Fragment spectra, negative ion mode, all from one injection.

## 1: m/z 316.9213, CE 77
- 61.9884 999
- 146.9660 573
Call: Likely salt cluster ion: N4O12Na3-. Estimated probability 0.91. Eluted at 0.8 min.

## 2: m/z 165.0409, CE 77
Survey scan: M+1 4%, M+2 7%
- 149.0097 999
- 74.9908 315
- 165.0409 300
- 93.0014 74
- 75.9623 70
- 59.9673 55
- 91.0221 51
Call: Ion formula probably C5H9O6-. Another ion of the same compound would help confirm this. Estimated probability 0.50. Eluted at 0.7 min.
Annotated peaks: 149.0097 C4H5O6- (CH4 lost); 165.0409 C5H9O6- (precursor)

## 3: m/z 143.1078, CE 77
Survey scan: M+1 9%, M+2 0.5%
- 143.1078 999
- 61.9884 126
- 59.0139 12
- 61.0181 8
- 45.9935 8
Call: Composition C8H15O2-; not identified further. Eluted at 0.8 min.

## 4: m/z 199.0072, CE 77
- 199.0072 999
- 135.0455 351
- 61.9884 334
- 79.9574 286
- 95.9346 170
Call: Composition C8H7O4S-; not identified further. A better scan would help confirm this. Estimated probability 0.95. The spectrum may be mixed. Eluted at 0.7 min.
Annotated peaks: 135.0455 C8H7O2- (O2S lost); 199.0072 C8H7O4S- (precursor)

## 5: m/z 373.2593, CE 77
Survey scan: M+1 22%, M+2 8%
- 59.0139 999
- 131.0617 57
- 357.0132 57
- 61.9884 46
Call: Low-mass fragments fit 59.0139 C2H3O2-. Formula candidates: C20H37O6- (45% of fragment height). The first would be C20H38O6 as [M-H]-. Eluted at 0.7 min.

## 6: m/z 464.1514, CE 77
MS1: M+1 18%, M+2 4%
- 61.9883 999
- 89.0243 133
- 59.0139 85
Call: Low-mass fragments fit 89.0243 C3H5O3-, 59.0139 C2H3O2-. Formula candidates: C17H26N3O12- (73% of fragment height). Eluted at 0.7 min.

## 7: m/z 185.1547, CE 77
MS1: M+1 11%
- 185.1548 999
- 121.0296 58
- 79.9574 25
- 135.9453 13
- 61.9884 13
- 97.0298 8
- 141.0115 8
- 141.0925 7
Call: Composition C11H21O2-; not identified further. Eluted at 0.7 min.

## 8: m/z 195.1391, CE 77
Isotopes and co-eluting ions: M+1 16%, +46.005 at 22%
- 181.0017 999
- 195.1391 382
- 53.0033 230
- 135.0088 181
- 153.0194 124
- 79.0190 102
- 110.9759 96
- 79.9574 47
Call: C12H19O2-; most likely C12H20O2 as [M-H]-. No structure assigned. Much of the strong signal is not assigned to this ion. Eluted at 0.7 min.

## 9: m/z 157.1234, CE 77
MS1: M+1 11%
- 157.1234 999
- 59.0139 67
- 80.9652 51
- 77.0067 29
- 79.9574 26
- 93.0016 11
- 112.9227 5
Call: C9H17O2-; most likely C9H18O2 as [M-H]-. No structure assigned. Eluted at 0.8 min.

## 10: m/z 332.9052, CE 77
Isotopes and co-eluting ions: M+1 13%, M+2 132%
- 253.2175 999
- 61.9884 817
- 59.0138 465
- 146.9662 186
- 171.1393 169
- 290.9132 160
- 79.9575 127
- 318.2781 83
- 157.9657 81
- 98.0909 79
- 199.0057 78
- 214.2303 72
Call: Low-mass fragments fit 59.0138 C2H3O2-. Eluted at 0.7 min.

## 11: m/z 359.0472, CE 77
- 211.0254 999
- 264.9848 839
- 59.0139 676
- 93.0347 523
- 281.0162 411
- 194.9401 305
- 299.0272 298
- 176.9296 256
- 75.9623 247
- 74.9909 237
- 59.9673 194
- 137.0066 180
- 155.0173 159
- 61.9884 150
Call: Low-mass fragments fit 93.0347 C6H5O-, 59.0139 C2H3O2-. Possible markers: 93.0347 (phenolate). Formula candidates: C14H16ClN2O5S- (94% of fragment height). The spectrum may be mixed. Eluted at 0.7 min.

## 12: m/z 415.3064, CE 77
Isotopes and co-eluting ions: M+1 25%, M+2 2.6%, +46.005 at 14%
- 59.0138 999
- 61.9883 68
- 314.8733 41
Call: Ion formula probably C23H43O6-. Estimated probability 0.89. Eluted at 0.7 min.
Annotated peaks: 59.0138 C2H3O2-

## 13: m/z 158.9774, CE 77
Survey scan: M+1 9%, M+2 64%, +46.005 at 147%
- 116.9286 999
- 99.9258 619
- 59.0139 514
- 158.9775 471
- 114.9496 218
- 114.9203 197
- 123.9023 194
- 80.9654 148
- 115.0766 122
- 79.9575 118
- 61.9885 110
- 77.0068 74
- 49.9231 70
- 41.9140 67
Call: Composition C7H5Cl2-; not identified further. Possibly formed in the source. Much of the strong signal is not assigned to this ion. Eluted at 0.8 min.

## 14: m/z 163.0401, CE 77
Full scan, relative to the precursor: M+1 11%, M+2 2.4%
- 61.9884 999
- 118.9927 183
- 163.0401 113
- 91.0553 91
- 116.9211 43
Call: Composition C9H7O3-; not identified further. Much of the strong signal is not assigned to this ion. Eluted at 0.8 min.

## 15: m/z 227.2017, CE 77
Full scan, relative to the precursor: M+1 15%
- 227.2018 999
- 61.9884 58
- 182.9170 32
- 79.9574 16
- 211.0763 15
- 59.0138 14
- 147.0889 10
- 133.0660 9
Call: Composition C14H27O2-; not identified further. Eluted at 0.7 min.

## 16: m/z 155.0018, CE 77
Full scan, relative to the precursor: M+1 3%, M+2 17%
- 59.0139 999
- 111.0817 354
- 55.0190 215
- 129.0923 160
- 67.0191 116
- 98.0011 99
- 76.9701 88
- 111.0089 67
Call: Low-mass fragments fit 67.0191 C4H3O-, 59.0139 C2H3O2-. Eluted at 0.7 min.

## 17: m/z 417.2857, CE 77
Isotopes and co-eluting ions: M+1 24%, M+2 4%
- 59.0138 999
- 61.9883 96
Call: Low-mass fragments fit 59.0138 C2H3O2-. Formula candidates: C22H41O7- (51% of fragment height). Eluted at 0.7 min.

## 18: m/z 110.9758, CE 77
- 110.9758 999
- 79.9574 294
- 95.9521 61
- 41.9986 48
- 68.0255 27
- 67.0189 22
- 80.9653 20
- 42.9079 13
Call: [M-H]- of CH4O4S, probably Methyl bisulfate, COS(=O)(=O)O. Estimated probability 0.79. Eluted at 0.8 min.
Annotated peaks: 80.9653 HO3S- (CH2O lost); 110.9758 CH3O4S- (precursor)
Structure candidates for CH4O4S [M-H]-, most likely first: Methyl bisulfate, COS(=O)(=O)O 0.79; other 0.21

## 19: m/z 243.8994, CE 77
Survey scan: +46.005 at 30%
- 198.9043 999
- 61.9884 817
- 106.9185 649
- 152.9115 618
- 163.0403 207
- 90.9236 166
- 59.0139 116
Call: Reads as inorganic or metal-containing ion. Estimated probability 0.80. Eluted at 0.8 min.

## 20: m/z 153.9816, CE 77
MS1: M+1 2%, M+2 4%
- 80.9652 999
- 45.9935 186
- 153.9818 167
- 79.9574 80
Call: [M-H]- of C2H5NO5S, probably 2-nitroethanesulfonic acid, O=[N+]([O-])CCS(=O)(=O)O. Estimated probability 0.80. Eluted at 0.7 min.
Annotated peaks: 80.9652 HO3S- (C2H3NO2 lost); 153.9818 C2H4NO5S- (precursor)
Structure candidates for C2H5NO5S [M-H]-, most likely first: 2-nitroethanesulfonic acid, O=[N+]([O-])CCS(=O)(=O)O 0.80; other 0.20

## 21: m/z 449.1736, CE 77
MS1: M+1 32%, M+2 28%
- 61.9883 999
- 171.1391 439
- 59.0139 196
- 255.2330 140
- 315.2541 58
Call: Low-mass fragments fit 171.1391 C10H19O2-, 59.0139 C2H3O2-. Eluted at 0.7 min.

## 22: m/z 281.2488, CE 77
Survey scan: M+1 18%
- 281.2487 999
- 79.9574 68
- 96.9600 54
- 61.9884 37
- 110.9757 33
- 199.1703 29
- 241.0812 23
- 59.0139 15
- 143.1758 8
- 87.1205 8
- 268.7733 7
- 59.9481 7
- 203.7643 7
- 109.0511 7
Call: Composition C18H33O2-; not identified further. Eluted at 0.7 min.

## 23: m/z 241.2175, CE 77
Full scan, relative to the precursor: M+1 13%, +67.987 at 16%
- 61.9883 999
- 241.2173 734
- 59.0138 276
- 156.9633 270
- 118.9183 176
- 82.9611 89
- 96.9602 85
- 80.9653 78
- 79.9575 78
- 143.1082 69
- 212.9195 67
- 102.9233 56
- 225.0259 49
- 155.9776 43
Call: Ion formula probably C15H29O2-. A better scan would help confirm this. Much of the strong signal is not assigned to this ion. Eluted at 0.8 min.

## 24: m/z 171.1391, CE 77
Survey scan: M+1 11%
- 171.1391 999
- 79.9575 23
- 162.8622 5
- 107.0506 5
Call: Composition C10H19O2-; not identified further. Eluted at 0.7 min.

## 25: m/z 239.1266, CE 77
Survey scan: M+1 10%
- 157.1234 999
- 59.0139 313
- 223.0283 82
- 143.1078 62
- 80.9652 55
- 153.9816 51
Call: Ion formula probably C11H20NaO4-. Another ion of the same compound would help confirm this. Estimated probability 0.88. Eluted at 0.8 min.
Annotated peaks: 59.0139 C2H3O2-; 143.1078 C8H15O2- (C3H5NaO2 lost); 157.1234 C9H17O2- (C2H3NaO2 lost)

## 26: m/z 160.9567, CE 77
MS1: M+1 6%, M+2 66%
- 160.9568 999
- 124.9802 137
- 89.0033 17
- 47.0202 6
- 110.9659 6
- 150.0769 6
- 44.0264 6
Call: [M-H]- of C6H4Cl2O; best candidate, uncertain: 2,5-Dichlorophenol, Oc1cc(Cl)ccc1Cl. Class: Benzene and substituted derivatives. Estimated probability 0.53. Eluted at 0.7 min.
Structure candidates for C6H4Cl2O [M-H]-, most likely first: 2,5-Dichlorophenol, Oc1cc(Cl)ccc1Cl 0.53; 2,4-Dichlorophenol, Oc1ccc(Cl)cc1Cl 0.12; 3,4-Dichlorophenol, Oc1ccc(Cl)c(Cl)c1 0.08; other 0.27

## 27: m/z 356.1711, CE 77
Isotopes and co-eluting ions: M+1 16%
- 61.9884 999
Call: Composition C17H26NO7-; not identified further. A better scan would help confirm this. Estimated probability 0.96. Eluted at 0.8 min.

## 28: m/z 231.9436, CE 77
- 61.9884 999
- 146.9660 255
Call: Reads as inorganic or metal-containing ion. Estimated probability 0.80. Eluted at 0.8 min.

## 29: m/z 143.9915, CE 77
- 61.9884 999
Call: Likely salt cluster ion: C2H3NO5Na-. A better scan would help confirm this. Estimated probability 0.95. Eluted at 0.8 min.

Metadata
Organism: Mus musculus
Instrument: Thermo orbitrap exploris 240
This injection: material: differentiated brown adipocytes; genotype: MBC knockout; time: 24 h; treatment: 13C-labelled BCAA (Leu, Ile, Val) tracer; chromatography: HILIC; ACQUITY UPLC BEH Amide (100 × 2.1mm, 1.7um); Cell
Project: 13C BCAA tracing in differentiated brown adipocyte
